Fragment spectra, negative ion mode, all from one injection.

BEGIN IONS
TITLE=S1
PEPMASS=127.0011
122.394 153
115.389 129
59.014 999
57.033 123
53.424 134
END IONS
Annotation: Likely formula C3H6O4 ([M+Na-2H]-, ion C3H4NaO4-). This ion alone may not settle the call. (p = 0.70). Observed at 12.7 min. CE 35.

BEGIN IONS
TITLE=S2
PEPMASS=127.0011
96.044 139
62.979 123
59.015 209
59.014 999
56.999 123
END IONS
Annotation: Likely formula C3H6O4 ([M+Na-2H]-, ion C3H4NaO4-). This ion alone may not settle the call. (p = 0.81). Observed at 12.6 min. CE 35.

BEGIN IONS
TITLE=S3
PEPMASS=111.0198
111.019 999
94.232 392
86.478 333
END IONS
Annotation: Ion formula probably C4H3N2O2-. This scan alone may not settle the call. Observed at 12.7 min. CE 35.

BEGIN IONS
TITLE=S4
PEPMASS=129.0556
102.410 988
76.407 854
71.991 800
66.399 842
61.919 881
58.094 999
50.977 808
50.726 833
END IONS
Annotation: Composition C6H9O3-; not identified further. This scan alone may not settle the call. Much of the strong signal is not assigned to this ion. Observed at 12.8 min. CE 35.

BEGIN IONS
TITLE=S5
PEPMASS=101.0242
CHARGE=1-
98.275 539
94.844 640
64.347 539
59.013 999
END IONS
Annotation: Precursor loses C2H2O to 59.013. Composition C4H5O3-; not identified further. This scan alone may not settle the call. Much of the strong signal is not assigned to this ion. Observed at 12.7 min. CE 35.

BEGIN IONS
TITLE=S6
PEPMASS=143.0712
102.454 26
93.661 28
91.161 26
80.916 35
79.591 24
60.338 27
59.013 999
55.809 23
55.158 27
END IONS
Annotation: Likely formula C7H12O3 ([M-H]-, ion C7H11O3-). (p = 0.70) The spectrum may be mixed. Observed at 12.7 min. CE 35.

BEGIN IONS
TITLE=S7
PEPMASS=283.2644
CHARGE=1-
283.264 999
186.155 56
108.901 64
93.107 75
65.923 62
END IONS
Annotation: Ion formula probably C18H35O2-. Observed at 12.8 min. CE 35.

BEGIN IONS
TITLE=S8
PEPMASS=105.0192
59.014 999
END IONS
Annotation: Precursor loses CH2O2 to 59.014. Composition C3H5O4-; not identified further. This scan alone may not settle the call. (p = 0.98). Observed at 12.6 min. CE 35.

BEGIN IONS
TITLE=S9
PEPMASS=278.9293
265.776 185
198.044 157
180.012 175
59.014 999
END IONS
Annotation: Likely salt cluster ion: C4H6O8ClNaK-. This scan alone may not settle the call. (p = 0.94). Observed at 12.6 min. CE 35.

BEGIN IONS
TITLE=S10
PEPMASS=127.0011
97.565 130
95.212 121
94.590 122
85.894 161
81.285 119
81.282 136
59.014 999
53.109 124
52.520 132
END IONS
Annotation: Ion formula probably C3H4NaO4-. This ion alone may not settle the call. Much of the strong signal is not assigned to this ion. Observed at 12.8 min. CE 35.

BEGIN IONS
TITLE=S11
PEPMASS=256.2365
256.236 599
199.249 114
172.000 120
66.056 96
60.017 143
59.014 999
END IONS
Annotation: Likely formula C16H32O2 ([M-H]-, ion C16H31O2-). The selected precursor is its M+1 isotope peak. (p = 0.86). Observed at 12.7 min. CE 35.

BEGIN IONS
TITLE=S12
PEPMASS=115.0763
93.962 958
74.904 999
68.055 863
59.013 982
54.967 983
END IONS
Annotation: Precursor loses C4H8 to 59.013. Composition C6H11O2-; not identified further. This scan alone may not settle the call. Much of the strong signal is not assigned to this ion. The spectrum may be mixed. Observed at 12.7 min. CE 35.

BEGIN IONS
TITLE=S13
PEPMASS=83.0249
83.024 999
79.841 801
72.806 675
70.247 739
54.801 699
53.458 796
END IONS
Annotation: Ion formula probably C3H3N2O-. This scan alone may not settle the call. Much of the strong signal is not assigned to this ion. Observed at 12.8 min. CE 35.

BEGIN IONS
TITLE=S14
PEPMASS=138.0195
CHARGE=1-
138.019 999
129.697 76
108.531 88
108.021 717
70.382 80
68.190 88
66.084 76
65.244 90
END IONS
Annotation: Composition C6H4NO3-; not identified further. This scan alone may not settle the call. Observed at 12.6 min. CE 35.

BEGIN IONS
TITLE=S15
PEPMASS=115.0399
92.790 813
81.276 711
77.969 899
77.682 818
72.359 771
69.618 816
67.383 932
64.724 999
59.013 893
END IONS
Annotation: Composition C5H7O3-; not identified further. This scan alone may not settle the call. Much of the strong signal is not assigned to this ion. The spectrum may be mixed. Observed at 12.6 min. CE 35.

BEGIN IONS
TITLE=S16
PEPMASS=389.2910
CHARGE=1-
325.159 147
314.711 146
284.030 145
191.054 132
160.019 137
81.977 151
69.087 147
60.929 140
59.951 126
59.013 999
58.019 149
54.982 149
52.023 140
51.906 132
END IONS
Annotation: Composition C21H41O6-; not identified further. This scan alone may not settle the call. Much of the strong signal is not assigned to this ion. Observed at 12.6 min. CE 35.

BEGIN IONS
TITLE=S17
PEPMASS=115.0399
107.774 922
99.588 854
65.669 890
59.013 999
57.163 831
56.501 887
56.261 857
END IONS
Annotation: Composition C5H7O3-; not identified further. This scan alone may not settle the call. Much of the strong signal is not assigned to this ion. The spectrum may be mixed. Observed at 12.8 min. CE 35.

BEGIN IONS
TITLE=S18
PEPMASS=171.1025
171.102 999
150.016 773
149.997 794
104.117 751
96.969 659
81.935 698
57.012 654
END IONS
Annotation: Composition C9H15O3-; not identified further. This scan alone may not settle the call. Much of the strong signal is not assigned to this ion. Observed at 12.6 min. CE 35.

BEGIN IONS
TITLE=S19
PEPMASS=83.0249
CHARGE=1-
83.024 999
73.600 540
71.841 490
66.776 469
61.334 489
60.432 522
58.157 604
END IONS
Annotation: Ion formula probably C3H3N2O-. This scan alone may not settle the call. Much of the strong signal is not assigned to this ion. Observed at 12.7 min. CE 35.

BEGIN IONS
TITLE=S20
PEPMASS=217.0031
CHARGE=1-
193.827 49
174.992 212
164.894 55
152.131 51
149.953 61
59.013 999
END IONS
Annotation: Precursor loses C2H2O to 174.992. No confident formula. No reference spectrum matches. Observed at 12.6 min. CE 35.

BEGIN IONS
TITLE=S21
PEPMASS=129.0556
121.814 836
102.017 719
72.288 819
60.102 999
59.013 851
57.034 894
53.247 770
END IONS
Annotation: Composition C6H9O3-; not identified further. Much of the strong signal is not assigned to this ion. Observed at 12.6 min. CE 35.

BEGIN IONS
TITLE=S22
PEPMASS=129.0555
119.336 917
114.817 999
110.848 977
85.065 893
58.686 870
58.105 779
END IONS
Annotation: Precursor loses CO2 to 85.065. Ion formula probably C6H9O3-. This scan alone may not settle the call. Much of the strong signal is not assigned to this ion. Observed at 12.7 min. CE 35.

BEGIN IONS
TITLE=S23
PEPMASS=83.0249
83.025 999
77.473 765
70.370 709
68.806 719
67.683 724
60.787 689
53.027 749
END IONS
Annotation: Ion formula probably C3H3N2O-. This scan alone may not settle the call. Much of the strong signal is not assigned to this ion. Observed at 12.6 min. CE 35.

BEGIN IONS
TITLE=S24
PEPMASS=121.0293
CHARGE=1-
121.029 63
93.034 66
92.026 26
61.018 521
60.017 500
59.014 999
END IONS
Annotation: Likely formula C7H6O2 ([M-H]-, ion C7H5O2-). Much of the strong signal is not assigned to this ion. Observed at 12.7 min. CE 35.

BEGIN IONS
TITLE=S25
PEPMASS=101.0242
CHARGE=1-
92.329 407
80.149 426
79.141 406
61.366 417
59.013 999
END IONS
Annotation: Precursor loses C2H2O to 59.013. Composition C4H5O3-; not identified further. This scan alone may not settle the call. Much of the strong signal is not assigned to this ion. Observed at 12.6 min. CE 35.

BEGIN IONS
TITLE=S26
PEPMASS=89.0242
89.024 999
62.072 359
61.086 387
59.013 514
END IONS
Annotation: Precursor loses CH2O to 59.013. Composition C3H5O3-; not identified further. Possibly formed in the source. Observed at 12.7 min. CE 35.

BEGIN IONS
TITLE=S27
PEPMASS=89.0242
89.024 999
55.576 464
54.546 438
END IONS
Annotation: Composition C3H5O3-; not identified further. Possibly formed in the source. Observed at 12.6 min. CE 35.

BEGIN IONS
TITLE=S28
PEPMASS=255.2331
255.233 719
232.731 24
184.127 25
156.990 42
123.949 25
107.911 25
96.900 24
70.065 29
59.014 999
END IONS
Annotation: Likely formula C16H32O2 ([M-H]-, ion C16H31O2-). (p = 0.85). Observed at 12.8 min. CE 35.
Possible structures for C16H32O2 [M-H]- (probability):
  Tetradecyl acetate, CCCCCCCCCCCCCCOC(C)=O: 0.13
  something else: 0.87

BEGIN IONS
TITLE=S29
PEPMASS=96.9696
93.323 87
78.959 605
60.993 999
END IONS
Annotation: Precursor loses H2O to 78.959, HCl to 60.993. Composition CH2ClO3-; not identified further. This scan alone may not settle the call. (p = 0.90). Observed at 12.6 min. CE 35.
Possible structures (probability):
  chloromethanetriol, OC(O)(O)Cl as [M-H]-: 0.24
  Carbonic acid, O=C(O)O as [M+Cl]-: 0.06
  something else: 0.70

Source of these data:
Sample origin: Vibrio cholerae
Instrument: Thermo Fusion Orbitrap
Material: bacterial cells
Method: hilic neg
Strain: N16961 background
Sample: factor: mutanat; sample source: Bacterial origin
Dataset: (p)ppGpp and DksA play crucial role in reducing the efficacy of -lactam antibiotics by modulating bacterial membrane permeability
